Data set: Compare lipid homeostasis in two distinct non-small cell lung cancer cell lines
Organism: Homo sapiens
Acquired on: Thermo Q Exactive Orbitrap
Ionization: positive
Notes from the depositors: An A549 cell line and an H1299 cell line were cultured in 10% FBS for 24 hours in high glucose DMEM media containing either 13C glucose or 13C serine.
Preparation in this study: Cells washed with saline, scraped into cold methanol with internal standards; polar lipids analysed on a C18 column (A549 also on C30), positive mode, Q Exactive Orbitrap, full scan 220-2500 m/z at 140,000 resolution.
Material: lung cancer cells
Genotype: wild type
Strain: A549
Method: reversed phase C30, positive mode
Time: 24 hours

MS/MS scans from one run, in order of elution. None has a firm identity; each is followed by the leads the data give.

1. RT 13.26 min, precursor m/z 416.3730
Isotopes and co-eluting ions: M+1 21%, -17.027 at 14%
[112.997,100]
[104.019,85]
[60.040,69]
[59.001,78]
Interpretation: Best ion formula, uncertain: C24H50NO4+. Much of the strong signal is not assigned to this ion.

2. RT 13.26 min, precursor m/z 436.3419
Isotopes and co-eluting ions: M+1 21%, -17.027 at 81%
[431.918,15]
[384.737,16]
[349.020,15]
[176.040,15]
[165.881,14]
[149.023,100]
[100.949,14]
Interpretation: Best ion formula, uncertain: C26H46NO4+. Estimated probability 0.71.
Peaks: 149.023 C8H5O3+

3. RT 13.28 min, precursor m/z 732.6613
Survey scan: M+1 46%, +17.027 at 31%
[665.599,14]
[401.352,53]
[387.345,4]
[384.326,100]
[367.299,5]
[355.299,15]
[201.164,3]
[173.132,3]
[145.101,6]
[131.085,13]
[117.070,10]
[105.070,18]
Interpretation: Formula candidates: C43H91NO5P+ (93% of fragment height); C45H86N3O4+ (93% of fragment height). Fragments with one fitting formula: 145.101 C11H13+, 131.085 C10H11+, 117.070 C9H9+, 105.070 C8H9+.

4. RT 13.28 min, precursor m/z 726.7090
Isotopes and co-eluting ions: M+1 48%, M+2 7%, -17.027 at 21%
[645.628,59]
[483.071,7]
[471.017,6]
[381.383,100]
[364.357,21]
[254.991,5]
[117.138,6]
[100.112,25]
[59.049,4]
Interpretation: Formula candidates: C44H92N3O4+ (82% of fragment height). Fragments with one fitting formula: 117.138 C6H17N2+, 100.112 C6H14N+.

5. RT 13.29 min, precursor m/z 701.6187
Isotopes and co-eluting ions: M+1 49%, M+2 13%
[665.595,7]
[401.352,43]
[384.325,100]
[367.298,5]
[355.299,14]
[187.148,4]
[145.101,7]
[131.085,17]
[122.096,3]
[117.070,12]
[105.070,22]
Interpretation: Tentatively CCCCCCC(O)CCCCCCCCCCC(=O)NCc1cccc(CNC(=O)CCCCCCCCCCC(O)CCCCCC)c1 or a related isomer (C44H80N2O4, [M+H]+). Class: Fatty Acyls. Estimated probability 0.54.
Peaks: 665.595 C44H77N2O2+ (2 H2O lost); 401.352 C26H45N2O+; 384.325 C26H42NO+; 367.298 C26H39O+; 355.299 C25H39O+; 145.101 C11H13+; 131.085 C10H11+; 117.070 C9H9+; 105.070 C8H9+
Chance of each structure for C44H80N2O4 [M+H]+: CCCCCCC(O)CCCCCCCCCCC(=O)NCc1cccc(CNC(=O)CCCCCCCCCCC(O)CCCCCC)c1: 54%; none of these: 46%

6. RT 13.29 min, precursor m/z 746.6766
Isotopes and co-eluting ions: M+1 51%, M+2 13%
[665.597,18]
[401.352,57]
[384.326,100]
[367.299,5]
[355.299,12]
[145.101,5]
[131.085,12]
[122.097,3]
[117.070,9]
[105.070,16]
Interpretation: Formula candidates: C46H88N3O4+ (100% of fragment height). Fragments with one fitting formula: 145.101 C11H13+, 131.085 C10H11+, 117.070 C9H9+, 105.070 C8H9+.

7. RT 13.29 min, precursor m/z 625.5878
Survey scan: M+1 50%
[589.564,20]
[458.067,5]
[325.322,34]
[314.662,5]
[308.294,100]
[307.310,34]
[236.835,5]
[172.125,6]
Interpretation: Tentatively CCCCCCC(O)CCCCCCCCCCC(=O)NCCNC(=O)CCCCCCCCCCC(O)CCCCCC or a related isomer (C38H76N2O4, [M+H]+). Class: Fatty Acyls. Estimated probability 0.55.
Peaks: 589.564 C38H73N2O2+ (2 H2O lost); 325.322 C20H41N2O+; 308.294 C20H38NO+; 307.310 C20H39N2+
Chance of each structure for C38H76N2O4 [M+H]+: CCCCCCC(O)CCCCCCCCCCC(=O)NCCNC(=O)CCCCCCCCCCC(O)CCCCCC: 55%; none of these: 45%

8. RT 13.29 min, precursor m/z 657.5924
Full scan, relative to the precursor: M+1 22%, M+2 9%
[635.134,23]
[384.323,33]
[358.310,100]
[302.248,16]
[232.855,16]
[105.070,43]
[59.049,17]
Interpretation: Fragments with one fitting formula: 105.070 C8H9+, 59.049 C3H7O+.

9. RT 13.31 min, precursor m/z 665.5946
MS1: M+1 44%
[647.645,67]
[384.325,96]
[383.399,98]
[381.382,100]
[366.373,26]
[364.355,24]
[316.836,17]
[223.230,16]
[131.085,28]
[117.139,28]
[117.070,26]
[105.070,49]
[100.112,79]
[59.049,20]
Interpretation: Formula candidates: C44H77N2O2+ (76% of fragment height). Fragments with one fitting formula: 131.085 C10H11+, 117.139 C6H17N2+, 117.070 C9H9+, 105.070 C8H9+, 100.112 C6H14N+, 59.049 C3H7O+.

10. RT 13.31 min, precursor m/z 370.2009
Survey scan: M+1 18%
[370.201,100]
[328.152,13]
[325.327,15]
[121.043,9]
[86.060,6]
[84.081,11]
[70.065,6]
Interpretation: Best ion formula, uncertain: C22H28NO4+. A better scan would help confirm this.

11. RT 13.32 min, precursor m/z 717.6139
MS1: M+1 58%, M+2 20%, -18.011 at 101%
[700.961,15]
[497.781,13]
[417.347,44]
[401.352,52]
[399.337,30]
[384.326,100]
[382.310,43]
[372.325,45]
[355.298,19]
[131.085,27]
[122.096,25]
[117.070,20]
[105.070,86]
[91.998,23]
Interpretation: Formula candidates: C44H81N2O5+ (79% of fragment height). Fragments with one fitting formula: 131.085 C10H11+, 122.096 C8H12N+, 117.070 C9H9+, 105.070 C8H9+.

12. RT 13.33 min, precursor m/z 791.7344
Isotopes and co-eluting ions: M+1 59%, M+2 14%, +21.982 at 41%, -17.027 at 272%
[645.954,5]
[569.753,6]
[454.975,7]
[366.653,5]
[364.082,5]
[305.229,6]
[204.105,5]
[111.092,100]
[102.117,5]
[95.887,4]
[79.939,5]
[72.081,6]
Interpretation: Fragments with one fitting formula: 111.092 C6H11N2+, 72.081 C4H10N+.

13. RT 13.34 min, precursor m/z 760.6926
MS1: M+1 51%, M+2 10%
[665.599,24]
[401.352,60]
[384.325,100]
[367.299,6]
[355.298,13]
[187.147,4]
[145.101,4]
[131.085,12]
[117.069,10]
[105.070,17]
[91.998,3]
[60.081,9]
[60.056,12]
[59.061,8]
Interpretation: Fragments with one fitting formula: 131.085 C10H11+, 117.069 C9H9+, 105.070 C8H9+, 60.081 C3H10N+, 59.061 C2H7N2+.

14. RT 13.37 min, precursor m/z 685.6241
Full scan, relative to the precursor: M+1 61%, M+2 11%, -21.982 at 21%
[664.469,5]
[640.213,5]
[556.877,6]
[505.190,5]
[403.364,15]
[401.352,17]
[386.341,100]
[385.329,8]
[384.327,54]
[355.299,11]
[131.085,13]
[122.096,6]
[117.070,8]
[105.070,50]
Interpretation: Likely formula C44H80N2O3 ([M+H]+, ion C44H81N2O3+). Class: Fatty Acyls. Estimated probability 0.81.
Peaks: 401.352 C26H45N2O+; 386.341 C26H44NO+; 384.327 C26H42NO+; 355.299 C25H39O+; 131.085 C10H11+; 122.096 C8H12N+; 117.070 C9H9+; 105.070 C8H9+
Chance of each structure for C44H80N2O3 [M+H]+: CCCCCCCCCCCCCCCCCC(=O)NCc1cccc(CNC(=O)CCCCCCCCCCC(O)CCCCCC)c1: 30%; none of these: 70%

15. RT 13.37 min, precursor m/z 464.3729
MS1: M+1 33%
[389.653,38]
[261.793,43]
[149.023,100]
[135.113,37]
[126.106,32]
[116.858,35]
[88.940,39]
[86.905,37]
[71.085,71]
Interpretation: Likely formula C28H46O4 ([M+NH4]+, ion C28H50NO4+). Much of the strong signal is not assigned to this ion.
